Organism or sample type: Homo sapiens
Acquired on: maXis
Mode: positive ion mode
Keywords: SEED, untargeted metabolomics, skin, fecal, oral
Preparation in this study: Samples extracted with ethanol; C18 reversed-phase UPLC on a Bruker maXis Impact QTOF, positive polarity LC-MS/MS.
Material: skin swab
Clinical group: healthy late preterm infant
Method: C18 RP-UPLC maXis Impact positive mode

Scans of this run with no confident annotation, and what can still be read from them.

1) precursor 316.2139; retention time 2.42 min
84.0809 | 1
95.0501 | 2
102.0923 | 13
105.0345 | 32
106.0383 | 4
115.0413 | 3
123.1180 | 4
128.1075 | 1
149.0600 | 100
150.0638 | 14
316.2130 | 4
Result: Likely formula C16H29NO5 ([M+H]+, ion C16H30NO5+). A better scan would help confirm this.
Ranked candidates for C16H29NO5 [M+H]+: COC(=O)CCC(=O)OCCN1C(C)(C)CC(O)CC1(C)C, p=9%; CC1(C)CC(OC(=O)CCCC(=O)O)CC(C)(C)N1CCO (in silico), p=3%; not listed, p=88%
Fragment ions: 102.0923 = C5H12NO+; 105.0345 = C7H5O+; 123.1180 = C9H15+; 149.0600 = C9H9O2+; 316.2130 = precursor

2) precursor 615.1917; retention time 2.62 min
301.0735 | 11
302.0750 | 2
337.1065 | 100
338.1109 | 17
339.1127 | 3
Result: Ion formula probably C26H40NaO11S2+. Another ion of the same compound would help confirm this.

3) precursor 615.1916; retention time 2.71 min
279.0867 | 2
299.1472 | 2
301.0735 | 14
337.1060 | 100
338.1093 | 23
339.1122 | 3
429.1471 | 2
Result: Unassigned.

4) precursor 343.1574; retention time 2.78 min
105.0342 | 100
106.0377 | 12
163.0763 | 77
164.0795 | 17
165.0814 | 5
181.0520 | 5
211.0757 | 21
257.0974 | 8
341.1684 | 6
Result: Tentatively Di(propylene glycol) dibenzoate, CC(COCC(C)OC(=O)c1ccccc1)OC(=O)c1ccccc1 (C20H22O5, [M+H]+). Class: Benzene and substituted derivatives.
Ranked candidates for C20H22O5 [M+H]+: Di(propylene glycol) dibenzoate, CC(COCC(C)OC(=O)c1ccccc1)OC(=O)c1ccccc1, p=59%; 2-(2-benzoyloxypropoxy)propyl benzoate, CC(COC(=O)c1ccccc1)OCC(C)OC(=O)c1ccccc1, p=11%; 3-(3-benzoyloxypropoxy)propyl benzoate, O=C(OCCCOCCCOC(=O)c1ccccc1)c1ccccc1, p=10%; 2-(1-benzoyloxypropan-2-yloxy)propyl benzoate, CC(COC(=O)c1ccccc1)OC(C)COC(=O)c1ccccc1, p=9%; not listed, p=11%
Fragment ions: 105.0342 = C7H5O+; 163.0763 = C10H11O2+; 181.0520 = C9H9O4+; 211.0757 = C14H11O2+; 257.0974 = C19H13O+ loss of CH10O4

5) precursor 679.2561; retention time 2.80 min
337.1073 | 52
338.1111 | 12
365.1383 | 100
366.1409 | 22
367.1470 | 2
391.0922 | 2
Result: Tentative formulas, best first: C33H43O15+ 0.20; C28H43N2O17+ 0.10.

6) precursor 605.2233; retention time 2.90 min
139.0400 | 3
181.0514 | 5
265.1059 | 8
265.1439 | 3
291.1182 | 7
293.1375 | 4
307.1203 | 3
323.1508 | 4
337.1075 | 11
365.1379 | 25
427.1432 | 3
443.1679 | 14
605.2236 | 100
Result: Tentative formulas, best first: C30H37O13+ 0.49. Mass differences fit C6H10O5 to 443.1679.

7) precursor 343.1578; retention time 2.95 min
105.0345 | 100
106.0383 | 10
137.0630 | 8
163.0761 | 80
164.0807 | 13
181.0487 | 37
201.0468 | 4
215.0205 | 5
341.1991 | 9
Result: Tentatively Di(propylene glycol) dibenzoate, CC(COCC(C)OC(=O)c1ccccc1)OC(=O)c1ccccc1 (C20H22O5, [M+H]+). Class: Benzene and substituted derivatives.
Ranked candidates for C20H22O5 [M+H]+: Di(propylene glycol) dibenzoate, CC(COCC(C)OC(=O)c1ccccc1)OC(=O)c1ccccc1, p=59%; 2-(2-benzoyloxypropoxy)propyl benzoate, CC(COC(=O)c1ccccc1)OCC(C)OC(=O)c1ccccc1, p=11%; 3-(3-benzoyloxypropoxy)propyl benzoate, O=C(OCCCOCCCOC(=O)c1ccccc1)c1ccccc1, p=10%; 2-(1-benzoyloxypropan-2-yloxy)propyl benzoate, CC(COC(=O)c1ccccc1)OC(C)COC(=O)c1ccccc1, p=9%; not listed, p=11%
Fragment ions: 105.0345 = C7H5O+; 163.0761 = C10H11O2+; 181.0487 = C9H9O4+

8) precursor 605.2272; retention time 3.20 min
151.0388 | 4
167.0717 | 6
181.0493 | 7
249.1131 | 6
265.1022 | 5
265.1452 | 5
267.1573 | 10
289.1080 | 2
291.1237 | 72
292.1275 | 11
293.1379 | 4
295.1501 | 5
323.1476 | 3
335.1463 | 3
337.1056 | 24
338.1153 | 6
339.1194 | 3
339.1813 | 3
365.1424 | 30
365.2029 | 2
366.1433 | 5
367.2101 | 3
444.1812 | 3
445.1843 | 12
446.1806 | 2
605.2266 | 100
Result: Ion formula probably C28H38NaO13+.
Ranked candidates for C28H38O13 [M+Na]+: Lyoniresinol 9'-glucoside, COc1cc(C2c3c(cc(OC)c(O)c3OC)CC(CO)C2COC2OC(CO)C(O)C(O)C2O)cc(OC)c1O, p=21%; not listed, p=79%
Fragment ions: 151.0388 = C8H7O3+; 167.0717 = C9H11O3+; 265.1452 = C15H21O4+; 337.1056 = C18H18NaO5+; 605.2266 = precursor

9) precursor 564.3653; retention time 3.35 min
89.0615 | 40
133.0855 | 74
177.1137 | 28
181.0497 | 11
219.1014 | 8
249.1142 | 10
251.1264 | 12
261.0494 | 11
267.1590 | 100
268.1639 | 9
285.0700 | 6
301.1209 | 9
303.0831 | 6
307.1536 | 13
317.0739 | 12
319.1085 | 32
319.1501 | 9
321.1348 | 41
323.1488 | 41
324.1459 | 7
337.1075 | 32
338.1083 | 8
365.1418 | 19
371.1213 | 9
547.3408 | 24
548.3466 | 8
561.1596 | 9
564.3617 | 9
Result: Ion formula probably C24H54NO13+. A better scan would help confirm this.
Fragment ions: 89.0615 = C4H9O2+; 133.0855 = C6H13O3+; 177.1137 = C8H17O4+; 181.0497 = C9H9O4+; 219.1014 = C13H15O3+; 249.1142 = C14H17O4+; 251.1264 = C14H19O4+; 267.1590 = C15H23O4+; 307.1536 = C17H23O5+; 564.3617 = precursor

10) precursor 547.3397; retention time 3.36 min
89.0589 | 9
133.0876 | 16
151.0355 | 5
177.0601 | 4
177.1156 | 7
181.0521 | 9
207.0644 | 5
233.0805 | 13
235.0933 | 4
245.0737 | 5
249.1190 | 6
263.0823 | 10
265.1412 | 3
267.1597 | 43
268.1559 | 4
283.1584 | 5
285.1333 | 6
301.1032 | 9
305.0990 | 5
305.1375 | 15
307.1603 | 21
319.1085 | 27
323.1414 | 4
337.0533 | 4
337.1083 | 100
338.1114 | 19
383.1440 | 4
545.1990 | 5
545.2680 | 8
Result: Ion formula C24H51O13+; adduct and structure open. A better scan would help confirm this. Much of the strong signal is not assigned to this ion.

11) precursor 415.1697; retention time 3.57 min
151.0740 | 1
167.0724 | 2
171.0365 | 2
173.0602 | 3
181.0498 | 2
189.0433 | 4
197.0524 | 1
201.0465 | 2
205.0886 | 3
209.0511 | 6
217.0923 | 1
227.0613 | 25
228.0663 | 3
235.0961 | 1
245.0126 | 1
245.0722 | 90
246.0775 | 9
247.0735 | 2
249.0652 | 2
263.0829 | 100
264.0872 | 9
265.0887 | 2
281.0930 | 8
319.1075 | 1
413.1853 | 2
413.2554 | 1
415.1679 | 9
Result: Tentative formulas, best first: C22H27N2O4S+ 0.38.

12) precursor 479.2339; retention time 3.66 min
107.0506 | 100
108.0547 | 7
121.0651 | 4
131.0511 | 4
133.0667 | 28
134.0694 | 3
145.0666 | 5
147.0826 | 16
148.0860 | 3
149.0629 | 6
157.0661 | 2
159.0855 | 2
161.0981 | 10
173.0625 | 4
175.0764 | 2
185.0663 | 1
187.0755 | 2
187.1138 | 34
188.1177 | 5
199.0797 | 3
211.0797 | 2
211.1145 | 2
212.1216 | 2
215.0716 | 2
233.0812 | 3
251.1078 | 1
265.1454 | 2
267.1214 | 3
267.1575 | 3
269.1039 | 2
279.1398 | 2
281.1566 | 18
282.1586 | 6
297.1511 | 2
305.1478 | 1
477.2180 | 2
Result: Likely formula C25H34O9 ([M+H]+, ion C25H35O9+). A better scan would help confirm this.
Ranked candidates for C25H34O9 [M+H]+: OCC1OC(OC(CCc2ccc(O)cc2)CC(O)CCc2ccc(O)cc2)C(O)C(O)C1O, p=48%; OCC1OC(OC(CCCCc2ccc(O)c(O)c2)CCc2ccc(O)cc2)C(O)C(O)C1O, p=4%; not listed, p=48%
Fragment ions: 107.0506 = C7H7O+; 121.0651 = C8H9O+; 131.0511 = C9H7O+; 133.0667 = C9H9O+; 145.0666 = C10H9O+; 147.0826 = C10H11O+; 161.0981 = C11H13O+; 187.1138 = C13H15O+

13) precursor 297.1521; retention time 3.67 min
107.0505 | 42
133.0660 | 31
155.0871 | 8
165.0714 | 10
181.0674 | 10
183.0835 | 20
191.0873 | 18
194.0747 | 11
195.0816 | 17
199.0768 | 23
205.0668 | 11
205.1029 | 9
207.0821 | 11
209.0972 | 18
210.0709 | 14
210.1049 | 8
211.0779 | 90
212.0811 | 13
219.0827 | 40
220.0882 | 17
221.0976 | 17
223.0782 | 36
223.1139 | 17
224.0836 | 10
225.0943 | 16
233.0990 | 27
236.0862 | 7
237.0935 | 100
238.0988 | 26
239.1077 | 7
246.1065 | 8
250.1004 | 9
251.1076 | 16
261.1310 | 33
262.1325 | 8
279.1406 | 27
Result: Reads as metal adduct ion.

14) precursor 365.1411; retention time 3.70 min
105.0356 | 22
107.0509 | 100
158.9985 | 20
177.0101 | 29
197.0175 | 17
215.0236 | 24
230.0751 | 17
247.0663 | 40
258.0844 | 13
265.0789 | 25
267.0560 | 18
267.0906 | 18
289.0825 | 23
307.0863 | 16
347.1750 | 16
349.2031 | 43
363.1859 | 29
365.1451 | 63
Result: Ion formula probably C20H22NaO5+. A better scan would help confirm this.

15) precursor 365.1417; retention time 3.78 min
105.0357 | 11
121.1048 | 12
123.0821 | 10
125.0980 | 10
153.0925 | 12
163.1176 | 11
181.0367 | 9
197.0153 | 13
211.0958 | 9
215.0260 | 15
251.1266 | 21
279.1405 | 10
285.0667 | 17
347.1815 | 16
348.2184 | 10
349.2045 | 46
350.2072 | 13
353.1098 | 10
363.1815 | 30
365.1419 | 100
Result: Mass differences fit C3H2O3 to 279.1405. By mass alone: 125.0980 C8H13O+.

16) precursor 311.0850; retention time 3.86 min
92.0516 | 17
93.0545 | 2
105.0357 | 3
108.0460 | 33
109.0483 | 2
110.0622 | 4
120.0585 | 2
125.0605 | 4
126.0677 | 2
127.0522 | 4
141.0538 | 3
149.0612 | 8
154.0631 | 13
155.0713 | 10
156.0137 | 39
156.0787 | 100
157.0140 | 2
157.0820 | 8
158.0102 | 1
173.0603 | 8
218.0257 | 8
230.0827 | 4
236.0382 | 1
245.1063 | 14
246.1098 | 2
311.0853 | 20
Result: [M+H]+ of C12H14N4O4S; a weak lead is Sulfadimethoxine, COc1cc(NS(=O)(=O)c2ccc(N)cc2)nc(OC)n1 or something close to it. A better scan would help confirm this.
Ranked candidates for C12H14N4O4S [M+H]+: Sulfadimethoxine, COc1cc(NS(=O)(=O)c2ccc(N)cc2)nc(OC)n1, p=24%; Sulfadoxine, COc1ncnc(NS(=O)(=O)c2ccc(N)cc2)c1OC, p=7%; sulphamoprine, COc1cc(OC)nc(NS(=O)(=O)c2ccc(N)cc2)n1, p=3%; not listed, p=66%
Fragment ions: 92.0516 = C3H10NS+; 108.0460 = C6H6NO+; 149.0612 = C9H9O2+; 155.0713 = C8H11O3+; 245.1063 = C12H13N4O2+ loss of H2O2S
